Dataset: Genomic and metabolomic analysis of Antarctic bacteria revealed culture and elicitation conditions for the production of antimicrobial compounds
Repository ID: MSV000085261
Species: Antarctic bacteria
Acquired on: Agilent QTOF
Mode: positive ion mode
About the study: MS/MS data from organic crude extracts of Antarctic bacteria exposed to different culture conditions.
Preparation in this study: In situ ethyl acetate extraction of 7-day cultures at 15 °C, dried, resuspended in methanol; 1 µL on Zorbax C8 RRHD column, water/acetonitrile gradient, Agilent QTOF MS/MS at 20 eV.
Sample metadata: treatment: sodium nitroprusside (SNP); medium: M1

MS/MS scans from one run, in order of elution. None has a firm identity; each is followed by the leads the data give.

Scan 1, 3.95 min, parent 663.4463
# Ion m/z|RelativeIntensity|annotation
87.0444|5|
132.9879|3|
200.1207|4|
231.8432|3|
243.9443|3|
245.7375|4|
301.1529|4|C15H26O4P+
309.2801|5|
311.2917|8|
327.0745|4|
383.1318|6|
439.1961|8|
439.9485|2|
440.1952|2|
457.6971|2|
495.2672|43|C30H40O4P+
497.2665|13|
551.3233|67|C34H48O4P+
552.3334|22|
552.9644|3|
553.3244|11|
607.3902|100|C38H56O4P+ (C4H8 lost)
608.3920|53|
609.3926|15|
610.3984|7|
643.4583|3|
648.6701|2|
663.4540|78|C42H64O4P+ (precursor)
ID: [M+H]+ of C42H63O4P, probably Tris(2,4-di-tert-butylphenyl)phosphate, CC(C)(C)c1ccc(OP(=O)(Oc2ccc(C(C)(C)C)cc2C(C)(C)C)Oc2ccc(C(C)(C)C)cc2C(C)(C)C)c(C(C)(C)C)c1. Confidence 0.86.
Possible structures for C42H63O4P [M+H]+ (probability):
Tris(2,4-di-tert-butylphenyl)phosphate, CC(C)(C)c1ccc(OP(=O)(Oc2ccc(C(C)(C)C)cc2C(C)(C)C)Oc2ccc(C(C)(C)C)cc2C(C)(C)C)c(C(C)(C)C)c1: 0.86
something else: 0.14

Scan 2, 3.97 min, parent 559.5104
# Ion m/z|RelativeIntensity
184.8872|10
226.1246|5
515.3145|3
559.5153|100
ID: Composition C34H68N2NaO2+; not identified further. Another ion of the same compound would help confirm this.

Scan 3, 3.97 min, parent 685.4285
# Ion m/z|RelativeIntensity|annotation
57.0341|4|C3H5O+
222.9228|1|
341.0056|1|
375.2653|1|
681.5103|2|
685.4336|100|C42H63NaO4P+ (precursor)
ID: C42H63NaO4P+; most likely C42H63O4P as [M+Na]+. No structure assigned. Another ion of the same compound would help confirm this. Confidence 0.81.

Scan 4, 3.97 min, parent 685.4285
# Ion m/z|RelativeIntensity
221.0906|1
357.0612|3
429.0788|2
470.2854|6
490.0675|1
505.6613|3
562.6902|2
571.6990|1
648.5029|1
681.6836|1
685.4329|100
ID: Composition C42H63NaO4P+; not identified further. Another ion of the same compound would help confirm this.

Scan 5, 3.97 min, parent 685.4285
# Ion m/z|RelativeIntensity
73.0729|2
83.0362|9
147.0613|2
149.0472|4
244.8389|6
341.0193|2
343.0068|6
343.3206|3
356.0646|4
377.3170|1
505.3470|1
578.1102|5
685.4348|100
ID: Ion formula probably C42H63NaO4P+. Another ion of the same compound would help confirm this.

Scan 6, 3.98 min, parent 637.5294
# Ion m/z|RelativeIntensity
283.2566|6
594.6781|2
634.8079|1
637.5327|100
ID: Ion formula probably C39H74O4P+. Confidence 0.59.

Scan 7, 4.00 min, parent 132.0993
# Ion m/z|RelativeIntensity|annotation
58.0627|6|
58.0782|1|
59.0721|3|
60.0799|37|C3H10N+ (C3H4O2 lost)
61.0834|3|
73.0279|46|C3H5O2+ (C3H9N lost)
74.0293|5|
104.1048|1|
132.1020|100|C6H14NO2+ (precursor)
ID: C6H14NO2+; most likely C6H13NO2 as [M+H]+. No structure assigned. Confidence 0.87.

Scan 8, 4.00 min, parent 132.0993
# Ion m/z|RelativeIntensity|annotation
58.0646|12|C3H8N+ (C3H6O2 lost)
59.0722|6|
60.0808|30|C3H10N+ (C3H4O2 lost)
71.0691|6|
73.0283|100|C3H5O2+ (C3H9N lost)
74.0293|6|
86.0945|3|
98.0598|3|
104.1045|11|
119.0832|7|
132.1023|28|C6H14NO2+ (precursor)
ID: C6H14NO2+; most likely C6H13NO2 as [M+H]+. No structure assigned. Confidence 0.75.

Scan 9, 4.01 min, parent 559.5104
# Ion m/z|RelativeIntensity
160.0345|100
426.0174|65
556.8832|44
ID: Composition C34H68N2NaO2+; not identified further. Another ion of the same compound would help confirm this.

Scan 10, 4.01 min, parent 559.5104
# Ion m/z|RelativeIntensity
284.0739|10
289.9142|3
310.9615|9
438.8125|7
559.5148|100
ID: Composition C34H68N2NaO2+; not identified further. Another ion of the same compound would help confirm this.

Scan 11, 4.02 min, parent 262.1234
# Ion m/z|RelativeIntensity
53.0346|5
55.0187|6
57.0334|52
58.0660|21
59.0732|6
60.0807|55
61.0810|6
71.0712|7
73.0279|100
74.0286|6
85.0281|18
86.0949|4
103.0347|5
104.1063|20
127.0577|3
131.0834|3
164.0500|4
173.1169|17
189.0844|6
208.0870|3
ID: Fragments with one fitting formula: 104.1063 C5H14NO+, 73.0279 C3H5O2+, 60.0807 C3H10N+, 58.0660 C3H8N+, 57.0334 C3H5O+, 55.0187 C3H3O+. Commonly read as 104.1063 (choline), though other structures fit. Formula: undetermined. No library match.

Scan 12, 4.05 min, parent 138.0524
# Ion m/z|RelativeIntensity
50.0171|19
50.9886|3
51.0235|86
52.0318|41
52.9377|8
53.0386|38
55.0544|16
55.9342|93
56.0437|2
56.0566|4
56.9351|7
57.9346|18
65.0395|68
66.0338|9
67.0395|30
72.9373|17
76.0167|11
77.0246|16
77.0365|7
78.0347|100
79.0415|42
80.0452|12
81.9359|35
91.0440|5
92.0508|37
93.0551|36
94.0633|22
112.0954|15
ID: Neutral losses: CO2 to 94.0633. Fragments with one fitting formula: 66.0338 C4H4N+, 65.0395 C5H5+, 55.0544 C4H7+, 53.0386 C4H5+. Formula: undetermined. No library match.

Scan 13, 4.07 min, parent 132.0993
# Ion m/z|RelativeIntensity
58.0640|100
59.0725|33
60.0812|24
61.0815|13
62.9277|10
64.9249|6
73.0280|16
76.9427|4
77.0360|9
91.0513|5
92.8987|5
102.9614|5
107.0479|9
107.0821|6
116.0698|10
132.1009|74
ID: Fragments with one fitting formula: 116.0698 C5H10NO2+, 60.0812 C3H10N+, 58.0640 C3H8N+. Formula: undetermined. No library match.

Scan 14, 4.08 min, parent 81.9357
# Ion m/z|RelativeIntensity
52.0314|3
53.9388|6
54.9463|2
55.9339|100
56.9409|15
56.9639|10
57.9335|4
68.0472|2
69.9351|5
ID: Likely inorganic or metal-containing ion. Confidence 0.80.

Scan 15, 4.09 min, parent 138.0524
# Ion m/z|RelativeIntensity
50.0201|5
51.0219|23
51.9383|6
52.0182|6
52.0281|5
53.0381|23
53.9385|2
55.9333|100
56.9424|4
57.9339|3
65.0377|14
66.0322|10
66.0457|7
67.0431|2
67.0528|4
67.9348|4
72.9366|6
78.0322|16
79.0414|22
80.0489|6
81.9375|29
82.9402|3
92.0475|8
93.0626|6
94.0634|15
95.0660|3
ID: Neutral losses: CO2 to 94.0634, C2H4O2 to 78.0322. Formula: undetermined. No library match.

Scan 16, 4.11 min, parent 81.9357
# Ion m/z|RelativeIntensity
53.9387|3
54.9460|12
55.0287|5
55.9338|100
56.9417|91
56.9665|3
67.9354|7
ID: Likely inorganic or metal-containing ion. Confidence 0.80.

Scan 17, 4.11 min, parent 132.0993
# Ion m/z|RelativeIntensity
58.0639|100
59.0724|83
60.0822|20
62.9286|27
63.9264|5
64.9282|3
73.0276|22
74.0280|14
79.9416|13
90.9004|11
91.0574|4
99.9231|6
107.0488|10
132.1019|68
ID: Fragments with one fitting formula: 73.0276 C3H5O2+, 58.0639 C3H8N+. Formula: undetermined. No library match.

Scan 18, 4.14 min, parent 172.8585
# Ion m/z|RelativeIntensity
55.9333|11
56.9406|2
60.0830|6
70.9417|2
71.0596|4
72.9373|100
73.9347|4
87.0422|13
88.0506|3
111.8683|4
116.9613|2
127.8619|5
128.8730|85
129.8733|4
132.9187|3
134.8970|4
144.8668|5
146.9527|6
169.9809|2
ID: Likely inorganic or metal-containing ion. Confidence 0.80.

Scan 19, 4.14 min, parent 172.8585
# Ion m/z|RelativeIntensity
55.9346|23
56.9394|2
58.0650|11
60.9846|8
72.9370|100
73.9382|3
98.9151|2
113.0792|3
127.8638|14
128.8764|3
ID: Likely inorganic or metal-containing ion. Confidence 0.80.
